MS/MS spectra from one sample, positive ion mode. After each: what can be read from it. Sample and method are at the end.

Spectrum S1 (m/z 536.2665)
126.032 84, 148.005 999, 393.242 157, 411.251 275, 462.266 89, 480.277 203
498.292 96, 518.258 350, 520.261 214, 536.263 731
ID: Tentatively CC(CCC(=O)NCCS(=O)(=O)O)C1CCC2C3C(O)CC4CC(O)CCC4(C)C3CC(=O)C12C or a related isomer (C26H43NO7S, [M+Na]+). Likely class: Steroids and steroid derivatives. Retention time: 146 s.
Fragment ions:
  m/z 126.032 C7H5NNa+
  m/z 148.005 C2H7NNaO3S+
  m/z 518.258 C26H41NNaO6S+ (loss of H2O)
  m/z 536.263 C26H43NNaO7S+ precursor

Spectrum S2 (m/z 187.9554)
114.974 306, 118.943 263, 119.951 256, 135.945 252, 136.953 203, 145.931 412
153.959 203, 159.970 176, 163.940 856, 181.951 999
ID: Likely inorganic or metal-containing ion. Retention time: 900 s.

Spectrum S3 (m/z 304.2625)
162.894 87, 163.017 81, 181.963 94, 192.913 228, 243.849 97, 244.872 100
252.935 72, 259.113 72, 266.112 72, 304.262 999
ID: Best ion formula, uncertain: C18H35NNaO+. Another ion of the same compound would help confirm this. Retention time: 387 s.

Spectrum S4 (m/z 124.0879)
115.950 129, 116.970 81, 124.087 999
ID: Best ion formula, uncertain: C6H10N3+. A better scan would help confirm this. Retention time: 415 s.

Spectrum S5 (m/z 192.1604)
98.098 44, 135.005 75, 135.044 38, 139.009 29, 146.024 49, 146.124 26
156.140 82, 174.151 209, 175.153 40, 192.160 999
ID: Ion formula C9H22NO3+; adduct and structure open. Retention time: 19 s.

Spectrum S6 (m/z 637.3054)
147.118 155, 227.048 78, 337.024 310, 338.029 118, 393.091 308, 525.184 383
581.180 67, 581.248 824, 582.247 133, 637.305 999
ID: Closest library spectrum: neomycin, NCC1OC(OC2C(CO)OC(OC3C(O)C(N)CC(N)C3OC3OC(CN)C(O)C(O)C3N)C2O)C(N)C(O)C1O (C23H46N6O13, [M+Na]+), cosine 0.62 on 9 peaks; too weak to name it. Retention time: 441 s.

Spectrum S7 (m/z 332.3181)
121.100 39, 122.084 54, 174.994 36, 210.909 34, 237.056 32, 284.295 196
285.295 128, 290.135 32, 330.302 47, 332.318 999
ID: Best ion formula, uncertain: C19H42NO3+. A better scan would help confirm this. Retention time: 225 s.

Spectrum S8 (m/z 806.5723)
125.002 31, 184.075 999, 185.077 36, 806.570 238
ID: Likely formula C46H80NO8P ([M+H]+, ion C46H81NO8P+). Likely class: Glycerophospholipids. Retention time: 345 s.

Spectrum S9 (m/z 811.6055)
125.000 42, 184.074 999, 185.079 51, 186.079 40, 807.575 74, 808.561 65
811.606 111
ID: Likely the lipid PC 38:4 (C46H84NO8P, [M+H]+). What was isolated is the M+1 isotope of that ion. Retention time: 342 s.

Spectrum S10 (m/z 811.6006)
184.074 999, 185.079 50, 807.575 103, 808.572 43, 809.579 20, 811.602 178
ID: A weak lead: PC 38:4, C46H84NO8P, [M+H]+. What was isolated is the M+1 isotope of that ion. Retention time: 400 s.

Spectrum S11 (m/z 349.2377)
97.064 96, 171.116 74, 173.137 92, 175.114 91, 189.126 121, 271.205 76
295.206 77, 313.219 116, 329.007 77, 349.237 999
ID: Ion formula C21H33O4+; adduct and structure open. Retention time: 148 s.

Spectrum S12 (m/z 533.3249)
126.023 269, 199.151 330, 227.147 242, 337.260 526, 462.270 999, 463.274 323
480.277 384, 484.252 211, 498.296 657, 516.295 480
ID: Tentatively Taurocholic acid, CC(CCC(=O)NCCS(=O)(=O)O)C1CCC2C3C(O)CC4CC(O)CCC4(C)C3CC(O)C12C or a related isomer (C26H45NO7S, [M+NH4]+). Retention time: 152 s.
Fragment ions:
  m/z 126.023 C2H8NO3S+
  m/z 199.151 C12H23S+
  m/z 227.147 C13H23OS+
  m/z 337.260 C17H37O6+
  m/z 462.270 C26H40NO4S+ (loss of H9NO3)
  m/z 480.277 C26H42NO5S+ (loss of 2 H2O + NH3)
  m/z 516.295 C26H46NO7S+ (loss of NH3)

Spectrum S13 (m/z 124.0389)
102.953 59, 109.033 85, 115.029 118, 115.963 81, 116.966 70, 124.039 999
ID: Best ion formula, uncertain: C6H6NO2+. Retention time: 408 s.

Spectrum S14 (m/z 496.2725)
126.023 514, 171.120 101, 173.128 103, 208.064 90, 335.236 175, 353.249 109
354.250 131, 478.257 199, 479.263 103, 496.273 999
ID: Likely formula C26H41NO6S ([M+H]+, ion C26H42NO6S+). Likely class: Steroids and steroid derivatives. Retention time: 146 s.
Fragment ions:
  m/z 126.023 C2H8NO3S+
  m/z 171.120 C10H19S+
  m/z 208.064 C7H14NO4S+
  m/z 335.236 C24H31O+
  m/z 496.273 C26H42NO6S+ precursor

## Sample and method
Source: Mus musculus
Mass spectrometer: Bruker impact HD (Q-TOF)
Preparation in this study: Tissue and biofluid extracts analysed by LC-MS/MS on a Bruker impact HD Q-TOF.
Time: embryonic day 17.5
Material: serum
Treatment: poly(I:C) (maternal immune stimulation)
Project: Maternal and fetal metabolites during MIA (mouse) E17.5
Keywords: Microbiome, pregnancy, fetomaternal
MassIVE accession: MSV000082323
